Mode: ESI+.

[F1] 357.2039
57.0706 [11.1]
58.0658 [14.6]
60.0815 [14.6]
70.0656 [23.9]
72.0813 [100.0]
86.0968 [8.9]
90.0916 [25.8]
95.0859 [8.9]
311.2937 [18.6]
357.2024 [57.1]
Fragments with one fitting formula: 95.0859 C7H11+, 90.0916 C4H12NO+, 86.0968 C5H12N+, 72.0813 C4H10N+, 70.0656 C4H8N+, 60.0815 C3H10N+, 58.0658 C3H8N+, 57.0706 C4H9+. Often a marker: 70.0656 (proline immonium); isomers are possible. Eluted at 40 s.

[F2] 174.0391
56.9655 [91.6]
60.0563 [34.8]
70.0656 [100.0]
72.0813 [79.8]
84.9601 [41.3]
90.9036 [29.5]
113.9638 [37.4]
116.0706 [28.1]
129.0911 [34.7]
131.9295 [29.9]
Fragments with one fitting formula: 70.0656 C4H8N+. Often a marker: 70.0656 (proline immonium); isomers are possible. Eluted at 43 s.

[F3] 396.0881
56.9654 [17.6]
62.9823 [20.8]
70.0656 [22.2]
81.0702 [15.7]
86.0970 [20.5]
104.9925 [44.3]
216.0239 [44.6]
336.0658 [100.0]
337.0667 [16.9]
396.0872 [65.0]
Precursor loses C6H12O6 to 216.0239. Fragments with one fitting formula: 86.0970 C5H12N+, 81.0702 C6H9+, 70.0656 C4H8N+. Often a marker: 86.0970 (leucine or isoleucine immonium), 70.0656 (proline immonium); isomers are possible. Eluted at 40 s.

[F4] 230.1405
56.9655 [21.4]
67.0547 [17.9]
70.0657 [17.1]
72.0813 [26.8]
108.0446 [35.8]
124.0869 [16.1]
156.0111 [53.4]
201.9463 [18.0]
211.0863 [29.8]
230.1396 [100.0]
Tentative composition C12H16N5+. The call may need more than this one scan. Eluted at 42 s.

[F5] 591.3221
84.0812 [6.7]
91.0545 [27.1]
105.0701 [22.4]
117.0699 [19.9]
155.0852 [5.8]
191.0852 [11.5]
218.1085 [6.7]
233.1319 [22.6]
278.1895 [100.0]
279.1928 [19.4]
Tentative composition C38H43N2O4+. Confidence 0.71. Eluted at 44 s.
Annotated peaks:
- 278.1895: C20H24N+
- 233.1319: C18H17+
- 191.0852: C15H11+
- 155.0852: C12H11+
- 117.0699: C9H9+
- 105.0701: C8H9+
- 91.0545: C7H7+
- 84.0812: C5H10N+

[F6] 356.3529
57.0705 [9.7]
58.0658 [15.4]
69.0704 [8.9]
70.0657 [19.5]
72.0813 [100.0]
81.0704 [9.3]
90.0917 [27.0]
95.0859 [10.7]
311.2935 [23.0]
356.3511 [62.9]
Ion C22H46NO2+, likely [M+H]+ of C22H45NO2; structure open. Likely class: Fatty Acyls. Confidence 0.84. Eluted at 40 s.
Annotated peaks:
- 356.3511: C22H46NO2+ precursor
- 95.0859: C7H11+
- 90.0917: C4H12NO+
- 81.0704: C6H9+
- 72.0813: C4H10N+
- 70.0657: C4H8N+
- 69.0704: C5H9+
- 58.0658: C3H8N+
- 57.0705: C4H9+

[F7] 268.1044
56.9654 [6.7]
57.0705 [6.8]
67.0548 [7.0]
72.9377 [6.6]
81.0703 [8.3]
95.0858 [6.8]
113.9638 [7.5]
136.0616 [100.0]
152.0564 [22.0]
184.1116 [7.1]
[M+H]+ of C10H13N5O4; a weak lead is Adenosine, Nc1ncnc2c1ncn2C1OC(CO)C(O)C1O or something close to it. Likely class: Purine nucleosides. Confidence 0.56. Eluted at 41 s.
Annotated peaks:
- 152.0564: C5H6N5O+
- 136.0616: C5H6N5+
- 95.0858: C7H11+
- 81.0703: C6H9+
- 67.0548: C5H7+
- 57.0705: C4H9+
Candidates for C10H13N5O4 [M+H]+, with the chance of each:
- Adenosine, Nc1ncnc2c1ncn2C1OC(CO)C(O)C1O, p=0.26
- 2-(6-aminopurin-9-yl)-5-methoxyoxolane-3,4-diol, COC1OC(n2cnc3c(N)ncnc32)C(O)C1O, p=0.07
- 2-(hydroxymethyl)-5-(2-imino-1H-purin-9-yl)oxolane-3,4-diol, N=c1nc2c(c[nH]1)ncn2C1OC(CO)C(O)C1O, p=0.07
- not listed, p=0.60

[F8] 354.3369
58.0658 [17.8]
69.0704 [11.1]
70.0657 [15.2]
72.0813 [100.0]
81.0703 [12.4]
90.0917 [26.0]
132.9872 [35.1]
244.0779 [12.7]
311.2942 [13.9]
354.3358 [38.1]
Ion C22H44NO2+, likely [M+H]+ of C22H43NO2; structure open. Confidence 0.72. Eluted at 40 s.
Annotated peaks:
- 354.3358: C22H44NO2+ precursor
- 311.2942: C20H39O2+
- 90.0917: C4H12NO+
- 81.0703: C6H9+
- 72.0813: C4H10N+
- 70.0657: C4H8N+
- 69.0704: C5H9+
- 58.0658: C3H8N+
Candidates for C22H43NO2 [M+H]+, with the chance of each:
- N-(4-hydroxybutyl)octadec-9-enamide, CCCCCCCCC=CCCCCCCCC(=O)NCCCCO, p=0.19
- N-(3-hydroxybutyl)octadec-9-enamide, CCCCCCCCC=CCCCCCCCC(=O)NCCC(C)O, p=0.04
- not listed, p=0.77

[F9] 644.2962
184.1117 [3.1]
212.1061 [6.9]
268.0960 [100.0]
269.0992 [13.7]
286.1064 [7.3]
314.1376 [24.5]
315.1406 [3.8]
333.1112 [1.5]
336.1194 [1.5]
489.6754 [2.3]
[2M+NH4]+ of C18H19NO4, probably Coumarin 314, CCOC(=O)c1cc2cc3c4c(c2oc1=O)CCCN4CCC3. Likely class: Coumarins and derivatives. Another ion of the same compound would help confirm this. Confidence 0.83. Eluted at 46 s.
Annotated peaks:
- 314.1376: C15H22O7+•
- 268.0960: C16H14NO3+ (piece *C(=O)c1cc2cc3c4c(c2oc1=O)CCCN4CCC3)

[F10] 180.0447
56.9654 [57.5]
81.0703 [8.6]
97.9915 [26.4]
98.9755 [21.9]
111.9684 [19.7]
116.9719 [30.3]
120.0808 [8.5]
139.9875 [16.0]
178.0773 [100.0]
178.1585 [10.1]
No annotation. Eluted at 44 s.

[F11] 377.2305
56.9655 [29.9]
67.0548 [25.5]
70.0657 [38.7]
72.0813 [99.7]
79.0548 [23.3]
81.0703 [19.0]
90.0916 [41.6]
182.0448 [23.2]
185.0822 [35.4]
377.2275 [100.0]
Fragments with one fitting formula: 90.0916 C4H12NO+, 81.0703 C6H9+, 79.0548 C6H7+, 72.0813 C4H10N+, 70.0657 C4H8N+, 67.0548 C5H7+. Often a marker: 70.0657 (proline immonium); isomers are possible. Eluted at 42 s.

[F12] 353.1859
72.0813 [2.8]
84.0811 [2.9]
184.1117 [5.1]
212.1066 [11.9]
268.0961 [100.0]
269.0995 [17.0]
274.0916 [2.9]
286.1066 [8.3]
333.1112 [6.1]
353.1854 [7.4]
[M+H]+ of C21H24N2O3, probably O=C(c1cc2cc3c4c(c2oc1=O)CCCN4CCC3)N1CCCCC1. Likely class: Coumarins and derivatives. Confidence 0.73. Eluted at 44 s.
Annotated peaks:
- 353.1854: C21H25N2O3+ precursor
- 268.0961: C16H14NO3+ (piece *C(=O)c1cc2cc3c4c(c2oc1=O)CCCN4CCC3)
- 212.1066: C14H14NO+
- 184.1117: C13H14N+
Candidates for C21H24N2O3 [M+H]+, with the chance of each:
- O=C(c1cc2cc3c4c(c2oc1=O)CCCN4CCC3)N1CCCCC1, p=0.73
- not listed, p=0.27

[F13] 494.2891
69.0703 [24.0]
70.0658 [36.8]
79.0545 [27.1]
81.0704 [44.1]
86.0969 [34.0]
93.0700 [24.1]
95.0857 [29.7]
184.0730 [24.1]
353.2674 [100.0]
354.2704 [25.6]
Tentative composition C23H45NO8P+. Likely class: Glycerophospholipids. Confidence 0.89. Eluted at 39 s.
Annotated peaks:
- 184.0730: C5H15NO4P+
- 95.0857: C7H11+
- 93.0700: C7H9+
- 86.0969: C5H12N+
- 81.0704: C6H9+
- 79.0545: C6H7+
- 70.0658: C4H8N+
- 69.0703: C5H9+

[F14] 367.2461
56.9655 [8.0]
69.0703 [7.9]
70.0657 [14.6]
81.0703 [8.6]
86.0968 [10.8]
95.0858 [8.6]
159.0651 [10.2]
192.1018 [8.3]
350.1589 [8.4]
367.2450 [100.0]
Fragments with one fitting formula: 95.0858 C7H11+, 86.0968 C5H12N+, 81.0703 C6H9+, 70.0657 C4H8N+, 69.0703 C5H9+. Often a marker: 86.0968 (leucine or isoleucine immonium), 70.0657 (proline immonium); isomers are possible. Eluted at 40 s.

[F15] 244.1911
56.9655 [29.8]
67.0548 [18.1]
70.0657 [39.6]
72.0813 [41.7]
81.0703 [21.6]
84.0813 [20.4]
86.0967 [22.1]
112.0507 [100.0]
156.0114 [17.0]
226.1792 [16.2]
Tentative composition C13H26NO3+. Confidence 0.83. Eluted at 42 s.
Annotated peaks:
- 81.0703: C6H9+
- 67.0548: C5H7+

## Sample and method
Acquired on: Q Exactive Plus
Method: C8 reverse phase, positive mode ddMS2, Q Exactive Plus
Run type: standard
Title: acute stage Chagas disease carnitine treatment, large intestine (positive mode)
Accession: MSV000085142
